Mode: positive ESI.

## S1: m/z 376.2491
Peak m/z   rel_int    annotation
70.066     1.000      C4H8N+
376.248    0.713      C22H34NO4+ precursor
229.155    0.672
120.081    0.435      C8H10N+
86.097     0.245      C5H12N+
217.134    0.195
81.034     0.126      C5H5O+
245.129    0.117
180.102    0.112      C10H14NO2+
230.158    0.085
202.087    0.079      C12H12NO2+
116.071    0.076      C5H10NO2+
72.081     0.073      C4H10N+
160.076    0.066      C10H10NO+
Result: Tentative composition C22H34NO4+. Confidence 0.55. Eluted at 3.0 min.

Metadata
Organism: Homo sapiens
Acquired on: Q Exactive
Preparation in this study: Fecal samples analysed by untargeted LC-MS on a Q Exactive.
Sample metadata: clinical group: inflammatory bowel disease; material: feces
Data set: IBD Stool Samples Metabolomics
